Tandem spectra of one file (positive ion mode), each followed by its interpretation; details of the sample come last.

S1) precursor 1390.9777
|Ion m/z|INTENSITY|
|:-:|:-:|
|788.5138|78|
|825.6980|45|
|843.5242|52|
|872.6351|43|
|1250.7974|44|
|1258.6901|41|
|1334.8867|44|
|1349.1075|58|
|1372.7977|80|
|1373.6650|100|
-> Tentative composition C75H142NO17P2+. A better scan would help confirm this. It comes off at 24.7 min.

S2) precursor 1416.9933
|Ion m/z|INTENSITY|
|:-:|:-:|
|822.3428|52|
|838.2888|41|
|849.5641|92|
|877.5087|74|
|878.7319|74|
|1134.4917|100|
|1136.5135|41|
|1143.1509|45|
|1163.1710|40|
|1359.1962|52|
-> Tentative composition C77H144NO17P2+. Much of the strong signal is not assigned to this ion. It comes off at 24.7 min.

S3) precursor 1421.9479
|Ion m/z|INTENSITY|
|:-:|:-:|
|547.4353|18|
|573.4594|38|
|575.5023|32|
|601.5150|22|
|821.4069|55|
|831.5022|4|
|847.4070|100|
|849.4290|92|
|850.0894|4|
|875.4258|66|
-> Tentative composition C77H140NaO17P2+. Another ion of the same compound would help confirm this. Much of the strong signal is not assigned to this ion. It comes off at 24.8 min.

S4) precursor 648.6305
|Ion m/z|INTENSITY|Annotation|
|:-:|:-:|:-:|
|347.1381|4||
|385.3228|6||
|441.2796|32||
|442.3340|21||
|443.2956|3||
|591.5161|8||
|592.4558|11||
|630.6219|100|C42H80NO2+|
|631.5198|5||
-> Ion C42H82NO3+, likely [M+H]+ of C42H81NO3; structure open. A better scan would help confirm this. (p = 0.93). It comes off at 24.8 min.

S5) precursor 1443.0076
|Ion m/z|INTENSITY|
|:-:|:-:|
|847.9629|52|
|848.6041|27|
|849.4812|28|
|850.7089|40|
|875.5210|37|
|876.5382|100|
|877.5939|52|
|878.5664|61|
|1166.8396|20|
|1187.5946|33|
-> Tentative composition C79H146NO17P2+. Much of the strong signal is not assigned to this ion. It comes off at 24.8 min.

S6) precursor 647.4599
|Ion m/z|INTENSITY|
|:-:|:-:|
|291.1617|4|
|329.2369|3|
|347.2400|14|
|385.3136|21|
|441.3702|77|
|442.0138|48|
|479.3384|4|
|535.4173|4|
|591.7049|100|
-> Ion formula C42H64O3P+; adduct and structure open. A better scan would help confirm this. It comes off at 24.9 min.

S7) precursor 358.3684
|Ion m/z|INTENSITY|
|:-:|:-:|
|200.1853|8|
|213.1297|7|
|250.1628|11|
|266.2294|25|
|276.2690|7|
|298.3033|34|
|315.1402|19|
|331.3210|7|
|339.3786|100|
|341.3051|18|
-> Tentative composition C22H48NO2+. Much of the strong signal is not assigned to this ion. It comes off at 24.9 min.

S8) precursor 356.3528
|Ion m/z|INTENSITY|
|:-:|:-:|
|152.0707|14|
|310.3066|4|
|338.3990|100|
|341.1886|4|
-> Tentative composition C22H46NO2+. Much of the strong signal is not assigned to this ion. It comes off at 24.9 min.

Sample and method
Organism or sample type: Homo sapiens
MS platform: LTQ Orbitrap Velos
Strain: HEK293T
Material: cells
Time: 48 h
Treatment: viral protein orf8 plasmid
Title: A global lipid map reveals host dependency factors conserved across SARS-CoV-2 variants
